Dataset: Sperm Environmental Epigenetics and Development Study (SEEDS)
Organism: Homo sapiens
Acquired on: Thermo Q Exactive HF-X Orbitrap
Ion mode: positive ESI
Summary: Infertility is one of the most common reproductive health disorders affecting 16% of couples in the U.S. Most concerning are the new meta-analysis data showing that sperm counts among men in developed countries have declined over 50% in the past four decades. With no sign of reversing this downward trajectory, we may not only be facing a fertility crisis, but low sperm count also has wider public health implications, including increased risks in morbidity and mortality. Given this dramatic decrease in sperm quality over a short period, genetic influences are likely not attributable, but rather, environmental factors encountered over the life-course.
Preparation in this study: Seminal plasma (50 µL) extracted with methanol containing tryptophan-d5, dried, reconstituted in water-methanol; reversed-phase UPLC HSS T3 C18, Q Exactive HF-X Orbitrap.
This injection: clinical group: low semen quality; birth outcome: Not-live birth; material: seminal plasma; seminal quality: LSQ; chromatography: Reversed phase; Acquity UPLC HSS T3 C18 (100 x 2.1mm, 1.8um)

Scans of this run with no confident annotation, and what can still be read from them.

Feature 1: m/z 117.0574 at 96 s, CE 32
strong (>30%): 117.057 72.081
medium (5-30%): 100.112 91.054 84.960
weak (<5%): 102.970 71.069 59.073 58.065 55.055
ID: Unknown.

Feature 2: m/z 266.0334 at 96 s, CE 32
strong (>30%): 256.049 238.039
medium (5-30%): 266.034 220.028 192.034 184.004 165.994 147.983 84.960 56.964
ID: Reads as calcium adduct ion (CaC10H12NO5+). Confidence 0.89.

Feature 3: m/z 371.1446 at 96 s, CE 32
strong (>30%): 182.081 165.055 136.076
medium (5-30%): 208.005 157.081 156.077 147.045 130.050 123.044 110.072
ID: By mass alone: 156.077 C6H10N3O2+, 136.076 C8H10NO+, 130.050 C5H8NO3+, 123.044 C7H7O2+, 110.072 C5H8N3+. Commonly read as 136.076 (tyrosine immonium), though other structures fit.

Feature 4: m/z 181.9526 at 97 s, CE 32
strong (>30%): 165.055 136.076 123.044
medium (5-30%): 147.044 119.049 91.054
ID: Unassigned. The spectrum may be mixed.

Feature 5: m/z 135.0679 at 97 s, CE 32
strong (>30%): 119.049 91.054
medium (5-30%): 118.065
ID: By mass alone: 118.065 C8H8N+, 91.054 C7H7+. Commonly read as 91.054 (benzyl or tropylium), though other structures fit.

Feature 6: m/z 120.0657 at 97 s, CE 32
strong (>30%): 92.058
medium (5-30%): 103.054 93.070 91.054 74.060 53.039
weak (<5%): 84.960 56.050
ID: Ion formula C4H10NO3+; adduct and structure open. A better scan would help confirm this. Much of the strong signal is not assigned to this ion. The spectrum may be mixed.

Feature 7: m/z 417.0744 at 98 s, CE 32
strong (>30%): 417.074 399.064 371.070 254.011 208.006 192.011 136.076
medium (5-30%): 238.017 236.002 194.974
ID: Reads as iron adduct ion (FeC18H21N2O6+). Confidence 0.69.

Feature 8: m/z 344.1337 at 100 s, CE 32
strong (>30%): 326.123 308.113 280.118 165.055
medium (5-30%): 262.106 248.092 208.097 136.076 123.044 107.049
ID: [M+H]+ of C15H21NO8; probably N-Fructosyl tyrosine, O=C(O)C(Cc1ccc(O)cc1)NCC1(O)OC(CO)C(O)C1O or a near isomer. Likely class: Carboxylic acids and derivatives. Confidence 0.80.
Peak formulas, by exact mass: 326.123 C15H20NO7+ (loss of H2O); 308.113 C15H18NO6+ (loss of 2 H2O); 280.118 C14H18NO5+ (loss of CH2O2 + H2O); 248.092 C13H14NO4+ (loss of C2H8O4); 208.097 C11H14NO3+; 165.055 C9H9O3+; 136.076 C8H10NO+; 123.044 C7H7O2+; 107.049 C7H7O+
Structure candidates for C15H21NO8 [M+H]+, most likely first: N-(1-deoxy-fructopyranos-1-yl)-tyrosine betaine, O=C(O)C(Cc1ccc(O)cc1)NCC1(O)OCC(O)C(O)C1O: 0.18; N-Fructosyl tyrosine, O=C(O)C(Cc1ccc(O)cc1)NCC1(O)OC(CO)C(O)C1O: 0.17; O=C(O)C(Cc1ccc(O)cc1)NCC(=O)C(O)C(O)C(O)CO: 0.03; not listed: 0.62

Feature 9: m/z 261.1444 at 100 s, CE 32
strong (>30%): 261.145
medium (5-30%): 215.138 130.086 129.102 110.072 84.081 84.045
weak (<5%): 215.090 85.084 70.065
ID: Tentative composition C11H21N2O5+. Likely class: Carboxylic acids and derivatives. Confidence 0.60. The spectrum may be mixed.
Peak formulas, by exact mass: 261.145 precursor; 130.086 C6H12NO2+; 129.102 C6H13N2O+; 84.081 C5H10N+; 84.045 C4H6NO+; 70.065 C4H8N+

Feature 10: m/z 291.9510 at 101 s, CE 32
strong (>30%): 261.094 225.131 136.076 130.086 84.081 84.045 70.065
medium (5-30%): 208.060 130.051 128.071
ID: Likely inorganic or metal-containing ion. A better scan would help confirm this. Confidence 0.78.

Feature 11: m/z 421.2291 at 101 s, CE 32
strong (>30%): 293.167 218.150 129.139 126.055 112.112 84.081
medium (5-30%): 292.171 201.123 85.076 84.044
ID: Tentative composition C26H30FN2O2+. Confidence 0.51.
Peak formulas, by exact mass: 293.167 C16H22FN2O2+; 129.139 C7H17N2+; 126.055 C6H8NO2+; 112.112 C7H14N+; 85.076 C4H9N2+; 84.081 C5H10N+; 84.044 C4H6NO+
Structure candidates for C26H29FN2O2 [M+H]+, most likely first: Fc1ccc(Oc2ccccc2NCc2ccc(OCCCN3CCCC3)cc2)cc1: 0.34; Fc1ccc(Oc2ccc(NCc3ccc(OCCCN4CCCC4)cc3)cc2)cc1: 0.06; not listed: 0.60

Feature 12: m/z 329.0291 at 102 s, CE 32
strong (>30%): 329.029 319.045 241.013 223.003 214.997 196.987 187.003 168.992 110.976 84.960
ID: Reads as calcium adduct ion (CaC10H13N2O8+). Confidence 0.76.

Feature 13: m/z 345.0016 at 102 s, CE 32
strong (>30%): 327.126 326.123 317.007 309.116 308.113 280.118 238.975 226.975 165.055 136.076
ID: Likely inorganic or metal-containing ion. A better scan would help confirm this. Confidence 0.78. The spectrum may be mixed.

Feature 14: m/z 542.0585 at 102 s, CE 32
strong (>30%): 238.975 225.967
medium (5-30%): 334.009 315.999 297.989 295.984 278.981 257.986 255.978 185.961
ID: Likely inorganic or metal-containing ion. Confidence 0.80.

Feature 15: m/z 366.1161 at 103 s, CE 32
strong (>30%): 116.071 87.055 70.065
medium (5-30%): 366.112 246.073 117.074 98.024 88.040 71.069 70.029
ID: [M+Na]+ of C15H21NO8; probably N-Fructosyl tyrosine, O=C(O)C(Cc1ccc(O)cc1)NCC1(O)OC(CO)C(O)C1O or a near isomer. Likely class: Carboxylic acids and derivatives. This ion alone may not settle the call. Confidence 0.78. The spectrum may be mixed.
Peak formulas, by exact mass: 246.073 C10H14O7+•; 116.071 C5H10NO2+; 98.024 C4H4NO2+; 88.040 C3H6NO2+; 70.065 C4H8N+; 70.029 C3H4NO+

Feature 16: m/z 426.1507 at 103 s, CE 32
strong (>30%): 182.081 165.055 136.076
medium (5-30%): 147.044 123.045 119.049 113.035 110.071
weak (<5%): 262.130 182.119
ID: Tentative formulas, best first: C18H24N3O9+ (score 0.81, explains 80%); C17H22F2N7O2S+ (score 0.08, explains 95%). If right, neutral C18H23N3O9, [M+H]+. If C18H24N3O9+: main product ions: 182.081 C9H12NO3+, 165.055 C9H9O3+, 147.044 C9H7O2+, 136.076 C8H10NO+, 123.045 C7H7O2+, 119.049 C8H7O+, 113.035 C4H5N2O2+, 110.071 C5H8N3+.

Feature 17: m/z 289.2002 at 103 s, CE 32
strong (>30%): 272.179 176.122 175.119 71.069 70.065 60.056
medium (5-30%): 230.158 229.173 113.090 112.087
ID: By mass alone: 112.087 C5H10N3+, 70.065 C4H8N+. Commonly read as 70.065 (proline immonium), though other structures fit. The spectrum may be mixed.

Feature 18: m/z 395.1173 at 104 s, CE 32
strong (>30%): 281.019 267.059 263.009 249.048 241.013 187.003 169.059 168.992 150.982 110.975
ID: Unknown.

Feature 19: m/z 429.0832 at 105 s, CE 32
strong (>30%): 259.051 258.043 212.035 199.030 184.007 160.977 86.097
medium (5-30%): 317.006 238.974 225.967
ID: Reads as iron adduct ion (FeC15H23N3O8+). Confidence 0.68.

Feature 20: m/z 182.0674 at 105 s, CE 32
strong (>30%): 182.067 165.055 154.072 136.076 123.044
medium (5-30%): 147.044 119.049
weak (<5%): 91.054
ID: Ion formula C6H8N5O2+; adduct and structure open. A better scan would help confirm this. The spectrum may be mixed.

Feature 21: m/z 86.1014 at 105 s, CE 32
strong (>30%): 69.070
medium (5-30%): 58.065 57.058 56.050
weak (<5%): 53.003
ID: No confident match or formula. The spectrum may be mixed.

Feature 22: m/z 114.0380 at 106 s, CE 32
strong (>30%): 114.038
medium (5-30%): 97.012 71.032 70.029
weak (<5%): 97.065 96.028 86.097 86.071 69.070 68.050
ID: Ion formula C4H5N2O2+; adduct and structure open. The selected precursor is its M+1 isotope peak.

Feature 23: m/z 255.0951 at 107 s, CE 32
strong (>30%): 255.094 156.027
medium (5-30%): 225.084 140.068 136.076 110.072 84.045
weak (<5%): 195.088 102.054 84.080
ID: [M+Na]+ of C9H16N2O5; a weak lead is Aspartyl-Valine, CC(C)C(NC(=O)C(N)CC(=O)O)C(=O)O or something close to it. Likely class: Carboxylic acids and derivatives. Confidence 0.67.
Peak formulas, by exact mass: 255.094 precursor; 225.084 C8H14N2NaO4+ (loss of CH2O); 156.027 C4H7NNaO4+ (loss of C5H9NO); 140.068 C5H11NNaO2+; 136.076 C8H10NO+; 102.054 C4H8NO2+; 84.080 C5H10N+; 84.045 C4H6NO+
Structure candidates for C9H16N2O5 [M+Na]+, most likely first: Aspartyl-Valine, CC(C)C(NC(=O)C(N)CC(=O)O)C(=O)O: 0.67; not listed: 0.33

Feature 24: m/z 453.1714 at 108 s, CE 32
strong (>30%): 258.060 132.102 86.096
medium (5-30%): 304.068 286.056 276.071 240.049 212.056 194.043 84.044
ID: Tentative composition C17H29N2O12+. Likely class: Carboxylic acids and derivatives. Confidence 0.70.
Peak formulas, by exact mass: 276.071 C10H14NO8+; 212.056 C9H10NO5+; 132.102 C6H14NO2+; 86.096 C5H12N+; 84.044 C4H6NO+

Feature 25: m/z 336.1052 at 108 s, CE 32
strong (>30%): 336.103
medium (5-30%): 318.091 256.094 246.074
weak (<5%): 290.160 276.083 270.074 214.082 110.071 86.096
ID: Losses from the precursor: C2H4O2 to 276.083. Tentative formulas, best first: C14H19NNaO7+ (score 0.56, explains 52%). If right, neutral C14H19NO7, [M+Na]+. If C14H19NNaO7+: assigned ions: 256.094 C13H15NNaO3+, 246.074 C11H13NNaO4+, 86.096 C5H12N+.

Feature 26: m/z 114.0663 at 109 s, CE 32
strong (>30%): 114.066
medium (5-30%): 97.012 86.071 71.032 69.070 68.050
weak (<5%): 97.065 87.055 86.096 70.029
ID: Ion formula C4H8N3O+; adduct and structure open. A better scan would help confirm this. The spectrum may be mixed.

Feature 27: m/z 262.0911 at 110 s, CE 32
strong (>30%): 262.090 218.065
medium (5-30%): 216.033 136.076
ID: Tentatively Dihydrobiopterin, CC(O)C(O)C1=Nc2c([nH]c(N)nc2=O)NC1 (C9H13N5O3, [M+Na]+). Confidence 0.63. The spectrum may be mixed.
Peak formulas, by exact mass: 262.090 precursor; 218.065 C7H9N5NaO2+ (loss of C2H4O)
Structure candidates for C9H13N5O3 [M+Na]+, most likely first: Dihydrobiopterin, CC(O)C(O)C1=Nc2c([nH]c(N)nc2=O)NC1: 0.63; not listed: 0.37

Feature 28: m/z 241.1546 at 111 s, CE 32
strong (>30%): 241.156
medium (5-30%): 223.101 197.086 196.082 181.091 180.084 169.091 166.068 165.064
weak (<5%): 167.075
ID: Ion formula C12H21N2O3+; adduct and structure open. A better scan would help confirm this. The spectrum may be mixed.

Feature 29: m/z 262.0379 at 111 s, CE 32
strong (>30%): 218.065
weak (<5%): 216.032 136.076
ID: Ion formula C9H12NO6S+; adduct and structure open. A better scan would help confirm this. The spectrum may be mixed.

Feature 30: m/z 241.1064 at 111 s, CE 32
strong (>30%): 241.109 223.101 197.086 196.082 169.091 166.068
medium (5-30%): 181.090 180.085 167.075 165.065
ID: Not annotated. The spectrum may be mixed.

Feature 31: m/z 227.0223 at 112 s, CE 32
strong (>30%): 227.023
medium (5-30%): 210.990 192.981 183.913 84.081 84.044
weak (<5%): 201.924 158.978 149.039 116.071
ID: Likely metal adduct ion. Confidence 0.53.

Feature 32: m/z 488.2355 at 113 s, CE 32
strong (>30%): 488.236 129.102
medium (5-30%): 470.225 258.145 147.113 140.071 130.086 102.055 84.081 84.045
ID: Ion C20H34N5O9+, likely [M+H]+ of C20H33N5O9; structure open. Likely class: Polypeptides. Confidence 0.90.
Peak formulas, by exact mass: 488.236 precursor; 470.225 C20H32N5O8+ (loss of H2O); 258.145 C11H20N3O4+; 147.113 C6H15N2O2+; 140.071 C7H10NO2+; 130.086 C6H12NO2+; 129.102 C6H13N2O+; 102.055 C4H8NO2+; 84.081 C5H10N+; 84.045 C4H6NO+
Structure candidates, most likely first: CC(O)C(NC(=O)C1CCC(=O)N1)C(=O)NC(CCC(=O)O)C(=O)NC(CCCCN)C(=O)O as [M+H]+ (in silico): 0.09; CC(O)C(NC(=O)C(N)CCC(=O)O)C(=O)NC(CCC(=O)O)C(=O)NC(CCCCN)C(=O)O as [M+H-H2O]+ (in silico): 0.04; not listed: 0.87

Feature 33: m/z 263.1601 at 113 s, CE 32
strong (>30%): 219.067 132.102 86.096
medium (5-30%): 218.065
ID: Tentative composition C11H23N2O5+. This ion alone may not settle the call. Confidence 0.89. The spectrum may be mixed.
Peak formulas, by exact mass: 132.102 C6H14NO2+; 86.096 C5H12N+

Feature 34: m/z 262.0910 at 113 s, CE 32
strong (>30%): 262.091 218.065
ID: Likely Dihydrobiopterin, CC(O)C(O)C1=Nc2c([nH]c(N)nc2=O)NC1 (C9H13N5O3, [M+Na]+). Likely class: Pteridines and derivatives. This ion alone may not settle the call. Confidence 0.83.
Peak formulas, by exact mass: 262.091 precursor; 218.065 C7H9N5NaO2+ (loss of C2H4O)
